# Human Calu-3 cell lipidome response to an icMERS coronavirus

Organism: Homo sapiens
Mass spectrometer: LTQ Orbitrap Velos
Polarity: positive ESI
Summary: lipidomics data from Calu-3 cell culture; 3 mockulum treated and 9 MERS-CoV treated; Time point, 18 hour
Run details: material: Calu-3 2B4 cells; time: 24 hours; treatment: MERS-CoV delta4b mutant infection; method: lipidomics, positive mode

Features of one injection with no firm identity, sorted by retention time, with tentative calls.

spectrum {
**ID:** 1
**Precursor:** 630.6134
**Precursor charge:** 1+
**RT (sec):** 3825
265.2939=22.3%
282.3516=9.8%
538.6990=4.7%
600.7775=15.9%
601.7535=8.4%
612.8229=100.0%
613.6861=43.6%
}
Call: Reads as inorganic or metal-containing ion. Estimated probability 0.80.

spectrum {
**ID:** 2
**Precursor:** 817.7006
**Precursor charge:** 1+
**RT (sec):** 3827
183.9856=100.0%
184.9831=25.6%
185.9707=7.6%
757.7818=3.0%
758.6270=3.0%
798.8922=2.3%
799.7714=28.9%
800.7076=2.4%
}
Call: Tentative composition C47H96N2O6P+. The selected precursor is its M+2 isotope peak.

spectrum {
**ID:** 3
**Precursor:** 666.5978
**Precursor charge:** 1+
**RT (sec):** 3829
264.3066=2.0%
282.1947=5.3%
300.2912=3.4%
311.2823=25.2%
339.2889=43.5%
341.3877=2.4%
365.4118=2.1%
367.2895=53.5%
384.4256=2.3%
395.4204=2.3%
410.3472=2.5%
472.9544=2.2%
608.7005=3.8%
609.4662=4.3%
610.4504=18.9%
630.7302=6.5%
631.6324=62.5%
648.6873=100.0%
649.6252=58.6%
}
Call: Tentative composition C41H80NO5+. Some main peaks are unassigned, so the spectrum may be mixed.

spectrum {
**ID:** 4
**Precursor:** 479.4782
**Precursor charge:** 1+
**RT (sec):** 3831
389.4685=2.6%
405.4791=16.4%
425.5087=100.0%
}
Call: Tentative composition C32H63O2+. This scan alone may not settle the call. Some main peaks are unassigned, so the spectrum may be mixed.

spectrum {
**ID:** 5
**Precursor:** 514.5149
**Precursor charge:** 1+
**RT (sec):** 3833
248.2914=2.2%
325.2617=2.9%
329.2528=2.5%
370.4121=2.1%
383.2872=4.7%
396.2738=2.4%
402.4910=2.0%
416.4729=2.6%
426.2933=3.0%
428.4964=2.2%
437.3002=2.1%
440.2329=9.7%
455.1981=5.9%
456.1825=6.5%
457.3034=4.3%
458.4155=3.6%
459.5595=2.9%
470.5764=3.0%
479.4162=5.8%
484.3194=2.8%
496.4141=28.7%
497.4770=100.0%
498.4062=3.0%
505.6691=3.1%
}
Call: Tentative composition C32H68NO3+. This scan alone may not settle the call.

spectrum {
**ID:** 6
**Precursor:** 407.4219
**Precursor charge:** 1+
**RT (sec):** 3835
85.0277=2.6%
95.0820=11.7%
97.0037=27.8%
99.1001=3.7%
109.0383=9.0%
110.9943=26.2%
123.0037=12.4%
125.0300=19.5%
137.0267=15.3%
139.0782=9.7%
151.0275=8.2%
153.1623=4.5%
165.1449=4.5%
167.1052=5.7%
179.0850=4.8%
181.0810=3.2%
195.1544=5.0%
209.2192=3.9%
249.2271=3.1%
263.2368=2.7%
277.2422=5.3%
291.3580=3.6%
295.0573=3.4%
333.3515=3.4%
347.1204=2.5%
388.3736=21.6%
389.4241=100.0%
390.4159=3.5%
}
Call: Ion formula C28H55O+; adduct and structure open. This scan alone may not settle the call. Some main peaks are unassigned, so the spectrum may be mixed.

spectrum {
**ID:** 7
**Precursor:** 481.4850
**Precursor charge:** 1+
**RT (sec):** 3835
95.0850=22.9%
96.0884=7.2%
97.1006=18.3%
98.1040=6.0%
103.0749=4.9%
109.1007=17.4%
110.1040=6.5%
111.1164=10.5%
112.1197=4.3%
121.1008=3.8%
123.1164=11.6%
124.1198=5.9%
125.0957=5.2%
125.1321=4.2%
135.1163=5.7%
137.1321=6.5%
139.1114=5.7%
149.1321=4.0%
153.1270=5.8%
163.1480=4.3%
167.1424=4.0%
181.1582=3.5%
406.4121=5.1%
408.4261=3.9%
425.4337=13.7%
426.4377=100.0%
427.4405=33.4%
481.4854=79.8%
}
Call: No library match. No formula scored well. Low-mass fragments fit 153.1270 C10H17O+, 139.1114 C9H15O+, 137.1321 C10H17+, 135.1163 C10H15+, 125.0957 C8H13O+, 123.1164 C9H15+, 111.1164 C8H15+, 109.1007 C8H13+, 97.1006 C7H13+, 95.0850 C7H11+.

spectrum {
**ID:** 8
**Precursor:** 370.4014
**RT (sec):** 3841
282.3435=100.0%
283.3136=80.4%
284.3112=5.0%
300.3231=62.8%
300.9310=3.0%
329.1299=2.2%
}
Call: Ion formula C24H52NO+; adduct and structure open. This scan alone may not settle the call. Some main peaks are unassigned, so the spectrum may be mixed.

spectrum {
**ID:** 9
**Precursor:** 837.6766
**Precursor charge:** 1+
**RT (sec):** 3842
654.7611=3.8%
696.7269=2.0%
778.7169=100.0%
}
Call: Ion formula C47H95N2NaO6P+; adduct and structure open. This scan alone may not settle the call.

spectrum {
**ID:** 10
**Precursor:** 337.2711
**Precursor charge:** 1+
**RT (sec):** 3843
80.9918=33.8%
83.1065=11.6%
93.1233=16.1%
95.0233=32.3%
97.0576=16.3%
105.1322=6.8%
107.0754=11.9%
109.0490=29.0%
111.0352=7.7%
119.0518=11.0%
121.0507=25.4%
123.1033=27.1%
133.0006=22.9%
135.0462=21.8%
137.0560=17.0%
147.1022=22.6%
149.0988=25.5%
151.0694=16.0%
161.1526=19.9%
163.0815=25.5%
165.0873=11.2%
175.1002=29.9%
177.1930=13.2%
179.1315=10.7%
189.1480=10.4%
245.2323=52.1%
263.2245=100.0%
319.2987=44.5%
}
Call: Ion formula C21H37O3+; adduct and structure open. This scan alone may not settle the call. Some main peaks are unassigned, so the spectrum may be mixed.

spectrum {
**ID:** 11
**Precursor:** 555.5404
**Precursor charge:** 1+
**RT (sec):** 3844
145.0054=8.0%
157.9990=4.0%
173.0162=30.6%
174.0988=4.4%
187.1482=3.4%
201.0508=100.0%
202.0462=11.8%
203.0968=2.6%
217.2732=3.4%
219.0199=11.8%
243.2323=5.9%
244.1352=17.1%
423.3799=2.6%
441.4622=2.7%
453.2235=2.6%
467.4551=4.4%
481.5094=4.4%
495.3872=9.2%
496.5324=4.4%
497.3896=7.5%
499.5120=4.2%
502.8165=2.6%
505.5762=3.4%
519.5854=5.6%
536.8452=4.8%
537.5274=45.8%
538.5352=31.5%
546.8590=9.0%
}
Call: Tentative composition C34H71N2O3+. This scan alone may not settle the call.

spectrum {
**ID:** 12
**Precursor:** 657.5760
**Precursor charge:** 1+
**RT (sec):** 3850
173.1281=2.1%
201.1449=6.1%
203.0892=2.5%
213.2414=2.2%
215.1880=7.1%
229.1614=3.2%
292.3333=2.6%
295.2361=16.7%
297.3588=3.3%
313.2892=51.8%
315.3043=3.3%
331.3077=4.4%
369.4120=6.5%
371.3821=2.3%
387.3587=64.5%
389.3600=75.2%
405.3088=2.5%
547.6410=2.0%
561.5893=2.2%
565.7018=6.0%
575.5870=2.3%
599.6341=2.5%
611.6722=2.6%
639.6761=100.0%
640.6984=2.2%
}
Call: Ion formula C43H77O4+; adduct and structure open. This scan alone may not settle the call.

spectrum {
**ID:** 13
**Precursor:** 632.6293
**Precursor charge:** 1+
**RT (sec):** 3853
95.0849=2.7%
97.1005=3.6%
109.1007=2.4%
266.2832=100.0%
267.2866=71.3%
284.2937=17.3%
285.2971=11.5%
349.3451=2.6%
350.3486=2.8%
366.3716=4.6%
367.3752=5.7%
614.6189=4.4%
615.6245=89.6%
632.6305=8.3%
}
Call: Ion C42H82NO2+, likely [M+H]+ of C42H81NO2; structure open. Some main peaks are unassigned, so the spectrum may be mixed.

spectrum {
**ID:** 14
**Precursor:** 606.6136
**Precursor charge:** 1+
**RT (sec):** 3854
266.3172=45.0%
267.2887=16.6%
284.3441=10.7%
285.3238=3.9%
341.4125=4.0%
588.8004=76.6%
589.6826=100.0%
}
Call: Ion formula C40H80NO2+; adduct and structure open. This scan alone may not settle the call. Some main peaks are unassigned, so the spectrum may be mixed.

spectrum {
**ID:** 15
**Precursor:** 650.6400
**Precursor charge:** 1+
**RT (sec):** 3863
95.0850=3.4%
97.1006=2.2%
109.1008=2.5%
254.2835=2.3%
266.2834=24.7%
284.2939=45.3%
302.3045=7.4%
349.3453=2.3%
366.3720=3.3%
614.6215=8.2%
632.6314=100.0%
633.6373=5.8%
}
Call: Tentatively the lipid Cer 42:1;O2 (C42H83NO3, [M+H]+). Estimated probability 0.67.
Peak assignments: 632.6314 = C42H82NO2+ (loss of H2O) | 614.6215 = C42H80NO+ (loss of 2 H2O) | 302.3045 = C18H40NO2+ | 284.2939 = C18H38NO+ | 266.2834 = C18H36N+

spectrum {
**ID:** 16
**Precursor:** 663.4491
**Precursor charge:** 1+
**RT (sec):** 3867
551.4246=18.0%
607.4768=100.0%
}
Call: Ion formula C42H64O4P+; adduct and structure open. This scan alone may not settle the call.

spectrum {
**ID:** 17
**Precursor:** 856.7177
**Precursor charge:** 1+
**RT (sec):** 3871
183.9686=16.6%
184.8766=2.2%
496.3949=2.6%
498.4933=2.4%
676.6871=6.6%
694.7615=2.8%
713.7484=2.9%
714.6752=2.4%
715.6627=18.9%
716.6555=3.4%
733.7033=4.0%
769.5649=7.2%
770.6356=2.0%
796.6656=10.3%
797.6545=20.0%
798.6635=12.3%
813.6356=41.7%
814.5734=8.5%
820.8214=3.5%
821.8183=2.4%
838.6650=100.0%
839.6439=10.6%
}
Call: Tentative composition C50H98NO9+. This scan alone may not settle the call. Some main peaks are unassigned, so the spectrum may be mixed.

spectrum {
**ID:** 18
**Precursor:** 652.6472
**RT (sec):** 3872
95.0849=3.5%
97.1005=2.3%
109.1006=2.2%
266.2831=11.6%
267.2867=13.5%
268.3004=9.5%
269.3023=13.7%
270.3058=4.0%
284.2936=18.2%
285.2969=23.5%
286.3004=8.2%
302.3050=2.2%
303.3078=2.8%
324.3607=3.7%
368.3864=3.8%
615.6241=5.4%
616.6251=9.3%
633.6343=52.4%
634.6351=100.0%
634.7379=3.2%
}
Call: Tentative composition C42H84NO3+. The selected precursor is its M+2 isotope peak.

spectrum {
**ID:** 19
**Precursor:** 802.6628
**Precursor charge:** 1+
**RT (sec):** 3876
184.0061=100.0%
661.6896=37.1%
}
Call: Tentative composition C46H93NO7P+. This scan alone may not settle the call.
